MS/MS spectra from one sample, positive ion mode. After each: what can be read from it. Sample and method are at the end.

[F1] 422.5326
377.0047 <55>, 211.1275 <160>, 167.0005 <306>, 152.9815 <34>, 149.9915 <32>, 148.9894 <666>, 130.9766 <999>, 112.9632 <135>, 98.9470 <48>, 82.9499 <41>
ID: Likely inorganic or metal-containing ion. Retention 0.0 min.

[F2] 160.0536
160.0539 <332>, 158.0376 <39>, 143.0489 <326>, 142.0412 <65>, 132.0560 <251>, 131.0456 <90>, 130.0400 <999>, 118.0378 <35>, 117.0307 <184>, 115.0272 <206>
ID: No formula scored well. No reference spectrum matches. Retention 0.5 min.

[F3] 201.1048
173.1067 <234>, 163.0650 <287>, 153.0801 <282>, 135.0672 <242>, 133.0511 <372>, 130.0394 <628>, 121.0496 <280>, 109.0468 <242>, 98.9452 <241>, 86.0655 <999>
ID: No formula scored well. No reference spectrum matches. Retention 0.6 min.

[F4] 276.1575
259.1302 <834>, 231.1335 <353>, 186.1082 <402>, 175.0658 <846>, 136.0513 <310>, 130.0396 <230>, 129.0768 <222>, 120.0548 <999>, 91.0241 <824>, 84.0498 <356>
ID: Precursor loses NH3 to 259.1302. No formula scored well. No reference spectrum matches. Retention 0.6 min.

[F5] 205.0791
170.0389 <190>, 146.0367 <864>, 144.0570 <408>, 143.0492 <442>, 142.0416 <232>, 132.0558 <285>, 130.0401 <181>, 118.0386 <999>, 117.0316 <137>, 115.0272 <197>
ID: No formula scored well. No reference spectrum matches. Retention 0.7 min.

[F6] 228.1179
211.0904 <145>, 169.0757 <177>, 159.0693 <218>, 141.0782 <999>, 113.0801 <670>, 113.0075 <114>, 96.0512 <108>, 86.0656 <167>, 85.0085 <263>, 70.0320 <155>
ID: Precursor loses NH3 to 211.0904. No formula scored well. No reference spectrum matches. Retention 0.7 min.

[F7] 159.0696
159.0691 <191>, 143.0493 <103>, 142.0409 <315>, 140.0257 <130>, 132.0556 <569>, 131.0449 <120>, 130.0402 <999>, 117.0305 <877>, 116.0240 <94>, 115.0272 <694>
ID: No formula scored well. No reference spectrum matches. Retention 0.8 min.

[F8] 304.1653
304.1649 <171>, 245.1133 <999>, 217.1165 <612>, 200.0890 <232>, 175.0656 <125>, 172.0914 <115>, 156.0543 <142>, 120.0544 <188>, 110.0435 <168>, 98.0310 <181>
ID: Reads as magnesium adduct ion (MgC14H29O3Cl+). Retention 0.9 min.

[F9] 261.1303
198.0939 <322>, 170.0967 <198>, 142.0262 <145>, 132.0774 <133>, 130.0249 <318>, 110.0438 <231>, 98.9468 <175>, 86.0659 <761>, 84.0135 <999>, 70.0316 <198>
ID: No formula scored well. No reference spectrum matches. Retention 0.9 min.

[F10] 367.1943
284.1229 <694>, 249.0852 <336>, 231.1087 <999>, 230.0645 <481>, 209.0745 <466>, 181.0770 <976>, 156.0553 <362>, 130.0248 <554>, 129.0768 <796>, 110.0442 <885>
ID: By mass alone: 156.0553 C9H6N3+. No formula scored well. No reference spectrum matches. Retention 1.0 min.

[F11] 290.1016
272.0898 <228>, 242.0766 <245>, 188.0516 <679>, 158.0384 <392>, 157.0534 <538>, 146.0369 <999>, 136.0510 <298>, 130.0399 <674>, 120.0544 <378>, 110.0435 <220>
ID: Precursor loses H2O to 272.0898. By mass alone: 130.0399 C7H4N3+. No formula scored well. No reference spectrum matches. Retention 1.1 min.

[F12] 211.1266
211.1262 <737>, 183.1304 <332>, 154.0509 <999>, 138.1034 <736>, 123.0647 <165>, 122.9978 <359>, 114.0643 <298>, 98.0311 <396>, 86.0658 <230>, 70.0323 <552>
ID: Precursor loses CO to 183.1304. No formula scored well. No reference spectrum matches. Retention 1.1 min.

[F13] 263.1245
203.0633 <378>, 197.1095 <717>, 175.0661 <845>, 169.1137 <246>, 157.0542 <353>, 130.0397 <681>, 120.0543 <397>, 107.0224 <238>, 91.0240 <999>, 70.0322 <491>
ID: By mass alone: 130.0397 C7H4N3+. No formula scored well. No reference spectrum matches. Retention 1.2 min.

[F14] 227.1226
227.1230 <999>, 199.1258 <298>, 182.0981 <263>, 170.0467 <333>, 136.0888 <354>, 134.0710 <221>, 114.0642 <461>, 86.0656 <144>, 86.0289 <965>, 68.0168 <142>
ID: No formula scored well. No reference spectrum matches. Retention 1.2 min.

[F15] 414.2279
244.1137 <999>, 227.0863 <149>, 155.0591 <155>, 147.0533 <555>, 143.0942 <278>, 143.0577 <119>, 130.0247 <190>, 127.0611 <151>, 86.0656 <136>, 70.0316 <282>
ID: Reads as magnesium adduct ion (MgC18H36N3O4S+). Retention 1.2 min.

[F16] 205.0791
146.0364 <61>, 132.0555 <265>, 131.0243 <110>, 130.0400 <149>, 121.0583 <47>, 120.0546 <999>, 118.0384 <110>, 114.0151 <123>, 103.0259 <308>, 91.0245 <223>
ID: Precursor loses C3H9NO2 to 114.0151. No formula scored well. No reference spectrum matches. Retention 1.4 min.

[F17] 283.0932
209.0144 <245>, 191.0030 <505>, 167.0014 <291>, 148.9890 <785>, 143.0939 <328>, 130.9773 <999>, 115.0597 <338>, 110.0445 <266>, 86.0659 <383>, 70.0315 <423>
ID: No formula scored well. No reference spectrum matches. Retention 1.5 min.

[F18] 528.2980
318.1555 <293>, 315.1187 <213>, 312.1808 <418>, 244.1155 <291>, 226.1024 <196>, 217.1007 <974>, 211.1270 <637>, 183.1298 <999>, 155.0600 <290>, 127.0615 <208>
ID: No formula scored well. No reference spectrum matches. Retention 1.7 min.

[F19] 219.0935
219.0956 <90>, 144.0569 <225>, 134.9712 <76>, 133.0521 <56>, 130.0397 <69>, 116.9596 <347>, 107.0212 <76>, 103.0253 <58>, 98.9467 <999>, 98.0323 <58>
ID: Likely inorganic or metal-containing ion. Retention 1.8 min.

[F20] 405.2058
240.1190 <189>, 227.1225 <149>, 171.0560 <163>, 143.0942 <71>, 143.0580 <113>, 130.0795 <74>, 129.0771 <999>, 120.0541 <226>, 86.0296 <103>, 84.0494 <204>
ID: Reads as magnesium adduct ion (MgC14H34N2O8Na+). Retention 2.0 min.

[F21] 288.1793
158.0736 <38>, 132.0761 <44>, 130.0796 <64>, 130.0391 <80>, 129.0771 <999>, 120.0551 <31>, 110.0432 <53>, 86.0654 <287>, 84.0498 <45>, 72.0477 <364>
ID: Reads as magnesium adduct ion (MgC13H28O5+). Retention 2.3 min.

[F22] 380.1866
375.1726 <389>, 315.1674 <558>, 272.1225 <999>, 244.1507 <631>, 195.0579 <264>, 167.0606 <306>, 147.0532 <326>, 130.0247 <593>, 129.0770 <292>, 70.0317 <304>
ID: No formula scored well. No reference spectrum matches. Retention 2.4 min.

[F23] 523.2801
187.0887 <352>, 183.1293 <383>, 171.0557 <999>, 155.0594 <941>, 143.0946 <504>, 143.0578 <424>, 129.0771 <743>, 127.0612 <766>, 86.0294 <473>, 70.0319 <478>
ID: No formula scored well. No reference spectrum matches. Retention 2.4 min.

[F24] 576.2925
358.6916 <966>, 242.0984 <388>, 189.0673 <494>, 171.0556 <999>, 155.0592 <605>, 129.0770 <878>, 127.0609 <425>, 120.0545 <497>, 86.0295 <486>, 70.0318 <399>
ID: No formula scored well. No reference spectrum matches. Retention 2.5 min.

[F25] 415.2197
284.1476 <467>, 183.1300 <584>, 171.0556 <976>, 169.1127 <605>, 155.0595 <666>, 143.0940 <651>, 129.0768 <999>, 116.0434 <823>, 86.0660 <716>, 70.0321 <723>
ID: No formula scored well. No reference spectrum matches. Retention 2.6 min.

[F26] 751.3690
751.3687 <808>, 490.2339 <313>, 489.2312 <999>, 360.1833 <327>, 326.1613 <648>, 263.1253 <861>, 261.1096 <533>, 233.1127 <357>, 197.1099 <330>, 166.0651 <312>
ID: Best ion formula, uncertain: C38H51N6O10+. This spectrum alone may not be enough to confirm it. Retention 3.1 min.
Candidates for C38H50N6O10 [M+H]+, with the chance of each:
CC(C)C(NC(=O)C1CCCN1C(=O)C(N)Cc1ccc(O)cc1)C(=O)NC(CCC(=O)O)C(=O)N1CCCC1C(=O)NC(Cc1ccccc1)C(=O)O: 0.49
none of these: 0.51
Fragment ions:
166.0651: C12H8N+
233.1127: C9H17N2O5+
261.1096: C11H13N6O2+
263.1253: C11H15N6O2+
326.1613: C17H20N5O2+
360.1833: C23H24N2O2+•
489.2312: C19H33N6O9+
751.3687: C38H51N6O10+ (precursor)

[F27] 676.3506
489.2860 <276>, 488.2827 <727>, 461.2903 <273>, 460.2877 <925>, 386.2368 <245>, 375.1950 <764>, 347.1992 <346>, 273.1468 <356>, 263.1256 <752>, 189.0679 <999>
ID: No formula scored well. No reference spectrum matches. Retention 3.3 min.

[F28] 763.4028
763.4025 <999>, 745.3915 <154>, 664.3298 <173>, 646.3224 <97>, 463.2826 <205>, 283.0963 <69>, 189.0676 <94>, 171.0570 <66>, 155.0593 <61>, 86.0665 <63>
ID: Precursor loses H2O to 745.3915. No formula scored well. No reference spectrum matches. Retention 4.0 min.

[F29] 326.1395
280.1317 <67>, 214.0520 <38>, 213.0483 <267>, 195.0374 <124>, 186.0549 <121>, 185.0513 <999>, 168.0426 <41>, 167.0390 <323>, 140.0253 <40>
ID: Best ion formula, uncertain: C19H20NO4+. Some main peaks are unassigned, so the spectrum may be mixed. Retention 4.0 min.

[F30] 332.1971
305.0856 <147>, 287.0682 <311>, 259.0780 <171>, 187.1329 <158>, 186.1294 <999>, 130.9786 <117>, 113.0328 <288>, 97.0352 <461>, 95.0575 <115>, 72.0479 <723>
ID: No formula scored well. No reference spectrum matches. Retention 4.1 min.

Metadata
Study organism: Skin microbe isolates
Instrument: impact HD
Medium: TSB
Material: culture extract of skin isolate
Setting: human skin isolate
Extract: SPE HLB, 100% MeOH elution
Dataset: Human Skin Microbiome Isolates
Repository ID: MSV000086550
